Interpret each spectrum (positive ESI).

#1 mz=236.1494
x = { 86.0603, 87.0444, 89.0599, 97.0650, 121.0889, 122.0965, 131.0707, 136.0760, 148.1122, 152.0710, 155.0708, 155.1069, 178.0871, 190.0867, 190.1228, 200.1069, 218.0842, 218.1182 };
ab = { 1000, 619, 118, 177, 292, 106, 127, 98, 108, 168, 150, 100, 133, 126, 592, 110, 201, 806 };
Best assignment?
Ion C10H22NO5+, likely [M+H]+ of C10H21NO5; structure open. A better scan would help confirm this. Estimated probability 0.90. tR 43 s.
Fragment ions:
  86.0603 C4H8NO+
  87.0444 C4H7O2+
  89.0599 C4H9O2+
  97.0650 C6H9O+
  122.0965 C8H12N+
  131.0707 C6H11O3+
  136.0760 C8H10NO+
  152.0710 C8H10NO2+ loss of C2H12O3
  155.0708 C8H11O3+ loss of C2H11NO2
  155.1069 C9H15O2+ loss of CH7NO3
Ranked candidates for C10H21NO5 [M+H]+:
  2-[2-(2-hydroxyethoxy)ethoxy]ethyl 4-aminobutanoate, NCCCC(=O)OCCOCCOCCO: 0.44
  4-[2-[2-(2-hydroxyethoxy)ethoxy]ethoxy]butanamide, NC(=O)CCCOCCOCCOCCO: 0.03
  other: 0.53

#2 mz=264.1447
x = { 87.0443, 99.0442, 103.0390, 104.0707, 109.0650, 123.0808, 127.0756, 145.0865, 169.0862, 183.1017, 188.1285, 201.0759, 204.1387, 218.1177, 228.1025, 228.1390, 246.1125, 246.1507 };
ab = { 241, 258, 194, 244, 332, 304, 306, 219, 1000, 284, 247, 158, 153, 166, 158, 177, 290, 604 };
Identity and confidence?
Ion formula probably C11H22NO6+. Estimated probability 0.79. tR 44 s.
Fragment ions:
  87.0443 C4H7O2+
  99.0442 C5H7O2+
  103.0390 C4H7O3+
  109.0650 C7H9O+
  127.0756 C7H11O2+
  145.0865 C7H13O3+
  169.0862 C9H13O3+ loss of C2H9NO3
  183.1017 C10H15O3+ loss of CH7NO3
  188.1285 C9H18NO3+ loss of C2H4O3
  201.0759 C9H13O5+ loss of C2H9NO

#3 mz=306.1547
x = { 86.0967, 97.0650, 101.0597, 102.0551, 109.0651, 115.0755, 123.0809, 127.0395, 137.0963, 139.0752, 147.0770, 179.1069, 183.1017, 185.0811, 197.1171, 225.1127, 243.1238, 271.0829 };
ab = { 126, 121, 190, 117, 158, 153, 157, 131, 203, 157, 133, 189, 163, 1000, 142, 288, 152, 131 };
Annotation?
Ion C13H24NO7+, likely [M+NH4]+ of C13H20O7; structure open. Estimated probability 0.79. tR 44 s.
Fragment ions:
  97.0650 C6H9O+
  101.0597 C5H9O2+
  109.0651 C7H9O+
  115.0755 C6H11O2+
  127.0395 C6H7O3+
  137.0963 C9H13O+
  139.0752 C8H11O2+
  179.1069 C11H15O2+
  183.1017 C10H15O3+
  185.0811 C9H13O4+
  197.1171 C11H17O3+
  225.1127 C12H17O4+ loss of CH7NO3
  243.1238 C12H19O5+ loss of CH5NO2

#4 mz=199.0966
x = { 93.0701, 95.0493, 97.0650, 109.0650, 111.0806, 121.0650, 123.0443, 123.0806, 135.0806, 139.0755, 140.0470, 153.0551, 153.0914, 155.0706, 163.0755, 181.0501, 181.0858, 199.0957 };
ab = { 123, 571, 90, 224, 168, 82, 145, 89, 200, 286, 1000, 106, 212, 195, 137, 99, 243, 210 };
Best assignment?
The ion is C10H15O4+. A better scan would help confirm this. Estimated probability 0.95. tR 45 s.
Fragment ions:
  93.0701 C7H9+
  95.0493 C6H7O+
  97.0650 C6H9O+
  109.0650 C7H9O+ loss of C3H6O3
  111.0806 C7H11O+ loss of C3H4O3
  121.0650 C8H9O+ loss of C2H6O3
  123.0443 C7H7O2+ loss of C3H8O2
  135.0806 C9H11O+ loss of CH2O2 + H2O
  139.0755 C8H11O2+ loss of C2H4O2
  140.0470 C7H8O3+•
  153.0551 C8H9O3+ loss of C2H6O
  153.0914 C9H13O2+ loss of CH2O2
  155.0706 C8H11O3+ loss of C2H4O
  163.0755 C10H11O2+ loss of 2 H2O
  181.0858 C10H13O3+ loss of H2O
  199.0957 C10H15O4+ (precursor)

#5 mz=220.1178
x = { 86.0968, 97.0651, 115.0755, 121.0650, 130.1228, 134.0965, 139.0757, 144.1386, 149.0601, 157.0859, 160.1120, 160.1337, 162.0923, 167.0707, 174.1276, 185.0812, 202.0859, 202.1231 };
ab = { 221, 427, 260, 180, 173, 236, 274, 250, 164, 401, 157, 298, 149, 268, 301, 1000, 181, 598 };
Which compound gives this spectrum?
Ion formula probably C9H18NO5+. Estimated probability 0.84. tR 45 s.
Fragment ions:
  97.0651 C6H9O+
  115.0755 C6H11O2+
  121.0650 C8H9O+ loss of CH9NO4
  139.0757 C8H11O2+ loss of CH7NO3
  149.0601 C9H9O2+ loss of H9NO3
  157.0859 C8H13O3+ loss of CH5NO2
  167.0707 C9H11O3+ loss of 2 H2O + NH3
  185.0812 C9H13O4+ loss of H2O + NH3

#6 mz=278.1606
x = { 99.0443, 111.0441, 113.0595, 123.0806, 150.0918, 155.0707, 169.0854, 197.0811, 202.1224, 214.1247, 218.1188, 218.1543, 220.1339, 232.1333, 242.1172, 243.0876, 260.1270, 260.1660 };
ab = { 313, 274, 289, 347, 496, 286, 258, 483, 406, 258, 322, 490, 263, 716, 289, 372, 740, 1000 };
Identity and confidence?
Ion formula probably C12H24NO6+. Another ion of the same compound would help confirm this. tR 46 s.

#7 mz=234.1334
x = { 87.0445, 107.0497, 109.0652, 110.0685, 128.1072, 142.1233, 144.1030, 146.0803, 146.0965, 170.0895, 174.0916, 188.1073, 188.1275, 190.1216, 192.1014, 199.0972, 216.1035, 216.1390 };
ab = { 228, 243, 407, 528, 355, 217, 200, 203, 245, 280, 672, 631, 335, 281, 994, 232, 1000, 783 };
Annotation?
Ion formula probably C10H20NO5+. A better scan would help confirm this. tR 47 s.

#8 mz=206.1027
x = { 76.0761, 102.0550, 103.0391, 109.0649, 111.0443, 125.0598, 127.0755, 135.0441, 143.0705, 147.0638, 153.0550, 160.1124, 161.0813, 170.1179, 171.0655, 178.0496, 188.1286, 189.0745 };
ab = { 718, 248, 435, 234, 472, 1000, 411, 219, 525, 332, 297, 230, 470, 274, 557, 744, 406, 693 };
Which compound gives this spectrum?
Ion formula probably C8H16NO5+. Estimated probability 0.65. tR 47 s.
Fragment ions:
  76.0761 C3H10NO+
  102.0550 C4H8NO2+
  103.0391 C4H7O3+
  109.0649 C7H9O+ loss of CH7NO4
  111.0443 C6H7O2+ loss of C2H9NO3
  125.0598 C7H9O2+ loss of CH7NO3
  127.0755 C7H11O2+ loss of CH5NO3
  135.0441 C8H7O2+ loss of H9NO3
  143.0705 C7H11O3+ loss of CH5NO2
  153.0550 C8H9O3+ loss of 2 H2O + NH3
  161.0813 C7H13O4+ loss of CH3NO
  171.0655 C8H11O4+ loss of H2O + NH3

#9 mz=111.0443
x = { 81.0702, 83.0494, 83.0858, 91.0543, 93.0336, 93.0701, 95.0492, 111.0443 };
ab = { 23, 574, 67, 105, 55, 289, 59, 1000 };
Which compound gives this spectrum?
Ion C6H7O2+, likely [M+H]+ of C6H6O2; structure open. Estimated probability 0.87. tR 48 s.
Fragment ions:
  83.0494 C5H7O+ loss of CO
  93.0336 C6H5O+ loss of H2O
Ranked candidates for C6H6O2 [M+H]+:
  Resorcinol, Oc1cccc(O)c1: 0.04
  Catechol, Oc1ccccc1O: 0.04
  Hydroquinone, Oc1ccc(O)cc1: 0.04
  other: 0.88

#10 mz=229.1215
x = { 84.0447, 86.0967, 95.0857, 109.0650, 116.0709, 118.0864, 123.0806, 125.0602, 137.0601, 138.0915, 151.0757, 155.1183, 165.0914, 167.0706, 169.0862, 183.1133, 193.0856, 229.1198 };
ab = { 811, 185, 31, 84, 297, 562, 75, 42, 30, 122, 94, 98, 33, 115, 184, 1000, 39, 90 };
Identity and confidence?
Small ions: 151.0757 C9H11O2+, 109.0650 C7H9O+, 86.0967 C5H12N+. Possible markers: 86.0967 (leucine or isoleucine immonium). tR 48 s.

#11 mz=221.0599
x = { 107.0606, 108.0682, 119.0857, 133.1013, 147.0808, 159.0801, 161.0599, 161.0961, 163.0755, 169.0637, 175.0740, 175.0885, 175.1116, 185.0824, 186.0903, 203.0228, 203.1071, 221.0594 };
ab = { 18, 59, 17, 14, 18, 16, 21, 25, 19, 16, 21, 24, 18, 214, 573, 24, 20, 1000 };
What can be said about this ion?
Ion C10H10ClN4+, likely [M+H]+ of C10H9ClN4; structure open. A better scan would help confirm this. Estimated probability 0.74. tR 49 s.
Fragment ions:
  108.0682 C6H8N2+•
  185.0824 C10H9N4+ loss of HCl
  186.0903 C10H10N4+•
  221.0594 C10H10ClN4+ (precursor)

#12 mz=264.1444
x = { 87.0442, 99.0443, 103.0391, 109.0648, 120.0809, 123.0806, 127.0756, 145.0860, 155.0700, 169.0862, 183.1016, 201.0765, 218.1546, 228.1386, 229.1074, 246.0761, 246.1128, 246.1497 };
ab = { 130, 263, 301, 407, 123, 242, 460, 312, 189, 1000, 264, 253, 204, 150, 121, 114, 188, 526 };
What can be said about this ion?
Ion C11H22NO6+, likely [M+NH4]+ of C11H18O6; structure open. Estimated probability 0.75. tR 49 s.
Fragment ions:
  87.0442 C4H7O2+
  99.0443 C5H7O2+
  103.0391 C4H7O3+
  109.0648 C7H9O+
  127.0756 C7H11O2+
  145.0860 C7H13O3+
  155.0700 C8H11O3+
  169.0862 C9H13O3+ loss of C2H9NO3
  183.1016 C10H15O3+ loss of CH7NO3
  201.0765 C9H13O5+ loss of C2H9NO
  229.1074 C11H17O5+ loss of H2O + NH3

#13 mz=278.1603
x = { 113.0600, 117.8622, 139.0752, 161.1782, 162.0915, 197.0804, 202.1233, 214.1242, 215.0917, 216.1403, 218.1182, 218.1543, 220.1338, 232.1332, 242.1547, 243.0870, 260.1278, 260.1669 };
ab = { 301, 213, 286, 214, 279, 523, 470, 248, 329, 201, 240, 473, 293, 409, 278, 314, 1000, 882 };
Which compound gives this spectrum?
Ion formula probably C12H24NO6+. Another ion of the same compound would help confirm this. tR 52 s.

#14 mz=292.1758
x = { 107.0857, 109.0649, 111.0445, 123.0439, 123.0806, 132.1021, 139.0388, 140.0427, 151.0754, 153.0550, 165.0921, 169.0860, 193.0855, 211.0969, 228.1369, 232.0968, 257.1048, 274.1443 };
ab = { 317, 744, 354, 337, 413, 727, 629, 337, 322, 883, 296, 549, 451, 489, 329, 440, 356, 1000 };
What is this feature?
Ion C13H26NO6+, likely [M+H]+ of C13H25NO6; structure open. A better scan would help confirm this. Estimated probability 0.86. tR 52 s.
Fragment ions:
  107.0857 C8H11+
  109.0649 C7H9O+
  111.0445 C6H7O2+
  123.0439 C7H7O2+
  132.1021 C6H14NO2+
  139.0388 C7H7O3+
  151.0754 C9H11O2+
  153.0550 C8H9O3+
  165.0921 C10H13O2+
  193.0855 C11H13O3+ loss of C2H13NO3
  211.0969 C11H15O4+ loss of C2H11NO2

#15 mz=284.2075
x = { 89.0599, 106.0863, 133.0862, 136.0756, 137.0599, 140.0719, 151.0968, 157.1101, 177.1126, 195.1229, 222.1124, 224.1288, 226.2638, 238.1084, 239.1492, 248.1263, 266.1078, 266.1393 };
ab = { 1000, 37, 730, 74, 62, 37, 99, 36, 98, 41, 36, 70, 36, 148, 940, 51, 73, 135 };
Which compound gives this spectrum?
[M+NH4]+ of C12H26O6; best candidate, uncertain: 3,6,9,12,15-Pentaoxaheptadecan-1-ol, CCOCCOCCOCCOCCOCCO. Class: Organooxygen compounds. Estimated probability 0.52. tR 52 s.
Fragment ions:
  89.0599 C4H9O2+
  133.0862 C6H13O3+
  137.0599 C8H9O2+
  151.0968 C6H15O4+
  195.1229 C8H19O5+ loss of C4H11NO
  239.1492 C10H23O6+ loss of C2H7N
Ranked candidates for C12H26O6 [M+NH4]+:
  3,6,9,12,15-Pentaoxaheptadecan-1-ol, CCOCCOCCOCCOCCOCCO: 0.52
  other: 0.48

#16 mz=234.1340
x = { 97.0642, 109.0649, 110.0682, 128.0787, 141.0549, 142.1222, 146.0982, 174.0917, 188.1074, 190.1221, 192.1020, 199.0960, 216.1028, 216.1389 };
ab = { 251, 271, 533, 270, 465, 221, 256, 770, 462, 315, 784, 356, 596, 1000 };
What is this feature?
Ion formula probably C10H20NO5+. A better scan would help confirm this. tR 52 s.

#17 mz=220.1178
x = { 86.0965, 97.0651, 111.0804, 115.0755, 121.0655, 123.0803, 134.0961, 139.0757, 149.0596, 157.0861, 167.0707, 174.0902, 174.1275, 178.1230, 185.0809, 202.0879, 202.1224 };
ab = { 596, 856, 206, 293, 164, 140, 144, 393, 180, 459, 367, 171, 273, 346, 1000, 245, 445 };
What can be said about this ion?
Ion formula probably C9H18NO5+. Estimated probability 0.84. tR 54 s.
Fragment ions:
  97.0651 C6H9O+
  111.0804 C7H11O+
  115.0755 C6H11O2+
  121.0655 C8H9O+ loss of CH9NO4
  139.0757 C8H11O2+ loss of CH7NO3
  149.0596 C9H9O2+ loss of H9NO3
  157.0861 C8H13O3+ loss of CH5NO2
  167.0707 C9H11O3+ loss of 2 H2O + NH3
  185.0809 C9H13O4+ loss of H2O + NH3

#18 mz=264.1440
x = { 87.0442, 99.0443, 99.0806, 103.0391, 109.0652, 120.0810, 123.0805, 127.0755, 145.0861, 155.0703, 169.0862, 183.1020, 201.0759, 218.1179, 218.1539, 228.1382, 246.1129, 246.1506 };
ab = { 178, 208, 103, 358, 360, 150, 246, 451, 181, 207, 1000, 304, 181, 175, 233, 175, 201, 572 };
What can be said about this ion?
Ion C11H22NO6+, likely [M+NH4]+ of C11H18O6; structure open. Estimated probability 0.76. tR 55 s.
Fragment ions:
  87.0442 C4H7O2+
  99.0443 C5H7O2+
  99.0806 C6H11O+
  103.0391 C4H7O3+
  109.0652 C7H9O+
  127.0755 C7H11O2+
  145.0861 C7H13O3+
  155.0703 C8H11O3+
  169.0862 C9H13O3+ loss of C2H9NO3
  183.1020 C10H15O3+ loss of CH7NO3
  201.0759 C9H13O5+ loss of C2H9NO

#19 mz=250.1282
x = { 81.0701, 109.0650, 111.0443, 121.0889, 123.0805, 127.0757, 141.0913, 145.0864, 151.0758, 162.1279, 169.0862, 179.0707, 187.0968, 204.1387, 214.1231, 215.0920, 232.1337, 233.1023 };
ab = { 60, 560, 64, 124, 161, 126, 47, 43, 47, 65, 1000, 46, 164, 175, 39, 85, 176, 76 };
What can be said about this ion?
Ion C10H20NO6+, likely [M+NH4]+ of C10H16O6; structure open. Estimated probability 0.81. tR 55 s.
Fragment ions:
  81.0701 C6H9+
  109.0650 C7H9O+
  111.0443 C6H7O2+
  127.0757 C7H11O2+
  141.0913 C8H13O2+
  145.0864 C7H13O3+
  151.0758 C9H11O2+ loss of CH9NO4
  169.0862 C9H13O3+ loss of CH7NO3
  179.0707 C10H11O3+ loss of H9NO3
  187.0968 C9H15O4+ loss of CH5NO2
  215.0920 C10H15O5+ loss of H2O + NH3
  233.1023 C10H17O6+ loss of NH3

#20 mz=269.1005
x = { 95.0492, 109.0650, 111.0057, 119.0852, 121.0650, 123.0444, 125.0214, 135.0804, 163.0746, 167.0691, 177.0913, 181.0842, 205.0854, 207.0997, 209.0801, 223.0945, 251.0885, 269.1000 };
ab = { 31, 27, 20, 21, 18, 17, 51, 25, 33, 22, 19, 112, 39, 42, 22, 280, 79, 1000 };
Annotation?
Ion C11H18NaO6+, likely [M+Na]+ of C11H18O6; structure open. Estimated probability 0.84. tR 55 s.
Fragment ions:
  95.0492 C6H7O+
  109.0650 C7H9O+
  111.0057 C3H4NaO3+
  119.0852 C9H11+
  121.0650 C8H9O+
  123.0444 C7H7O2+
  125.0214 C4H6NaO3+
  135.0804 C9H11O+
  167.0691 C7H12NaO3+
  177.0913 C11H13O2+ loss of H5NaO4
  181.0842 C8H14NaO3+ loss of C3H4O3
  207.0997 C10H16NaO3+ loss of CH2O3
  223.0945 C10H16NaO4+ loss of CH2O2
  251.0885 C11H16NaO5+ loss of H2O
  269.1000 C11H18NaO6+ (precursor)

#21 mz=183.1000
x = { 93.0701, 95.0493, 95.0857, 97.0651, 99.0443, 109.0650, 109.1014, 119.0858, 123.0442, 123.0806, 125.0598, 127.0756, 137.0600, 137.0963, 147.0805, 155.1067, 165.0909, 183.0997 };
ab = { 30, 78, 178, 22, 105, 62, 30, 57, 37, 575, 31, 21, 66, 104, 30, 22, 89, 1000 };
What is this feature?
Small ions: 137.0963 C9H13O+, 125.0598 C7H9O2+, 123.0442 C7H7O2+, 119.0858 C9H11+, 109.1014 C8H13+, 109.0650 C7H9O+, 99.0443 C5H7O2+, 95.0857 C7H11+, 95.0493 C6H7O+, 93.0701 C7H9+. tR 57 s.

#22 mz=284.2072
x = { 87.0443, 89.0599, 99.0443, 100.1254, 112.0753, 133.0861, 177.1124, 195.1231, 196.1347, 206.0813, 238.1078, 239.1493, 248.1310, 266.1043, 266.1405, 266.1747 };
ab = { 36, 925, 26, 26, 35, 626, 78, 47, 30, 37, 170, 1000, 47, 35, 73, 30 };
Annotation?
[M+NH4]+ of C12H26O6; best candidate, uncertain: 3,6,9,12,15-Pentaoxaheptadecan-1-ol, CCOCCOCCOCCOCCOCCO. Class: Organooxygen compounds. Estimated probability 0.53. tR 57 s.
Fragment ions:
  89.0599 C4H9O2+
  133.0861 C6H13O3+
  195.1231 C8H19O5+ loss of C4H11NO
  239.1493 C10H23O6+ loss of C2H7N
Ranked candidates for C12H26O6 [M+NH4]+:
  3,6,9,12,15-Pentaoxaheptadecan-1-ol, CCOCCOCCOCCOCCOCCO: 0.53
  other: 0.47

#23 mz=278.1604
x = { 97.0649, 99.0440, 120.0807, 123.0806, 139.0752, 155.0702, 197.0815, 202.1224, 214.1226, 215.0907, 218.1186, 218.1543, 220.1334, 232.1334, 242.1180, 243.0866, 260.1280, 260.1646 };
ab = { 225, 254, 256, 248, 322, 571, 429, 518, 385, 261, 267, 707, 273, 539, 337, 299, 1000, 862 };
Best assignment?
Ion formula probably C12H24NO6+. Another ion of the same compound would help confirm this. tR 58 s.

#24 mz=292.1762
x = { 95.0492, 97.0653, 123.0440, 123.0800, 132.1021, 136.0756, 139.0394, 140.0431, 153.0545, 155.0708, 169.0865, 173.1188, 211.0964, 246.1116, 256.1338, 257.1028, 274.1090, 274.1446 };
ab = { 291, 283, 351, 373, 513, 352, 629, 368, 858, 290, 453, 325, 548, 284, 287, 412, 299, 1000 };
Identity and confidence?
Ion C13H26NO6+, likely [M+H]+ of C13H25NO6; structure open. A better scan would help confirm this. Estimated probability 0.89. tR 58 s.
Fragment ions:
  95.0492 C6H7O+
  97.0653 C6H9O+
  123.0440 C7H7O2+
  132.1021 C6H14NO2+
  136.0756 C8H10NO+
  139.0394 C7H7O3+
  153.0545 C8H9O3+
  155.0708 C8H11O3+
  211.0964 C11H15O4+ loss of C2H11NO2

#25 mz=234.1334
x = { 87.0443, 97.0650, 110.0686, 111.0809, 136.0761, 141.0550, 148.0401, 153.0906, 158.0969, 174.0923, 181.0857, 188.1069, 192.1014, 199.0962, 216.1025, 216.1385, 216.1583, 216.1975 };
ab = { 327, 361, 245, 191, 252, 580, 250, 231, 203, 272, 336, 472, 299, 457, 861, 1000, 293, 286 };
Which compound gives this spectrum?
Ion formula probably C10H20NO5+. A better scan would help confirm this. tR 59 s.

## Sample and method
Organism listed for the study: Homo sapiens
Mass spectrometer: Q Exactive
Preparation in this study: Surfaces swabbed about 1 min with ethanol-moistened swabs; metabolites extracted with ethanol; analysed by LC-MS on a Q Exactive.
Extract: ethanol
Material: surface swab
Setting: house
Title: Homechem LCMS data
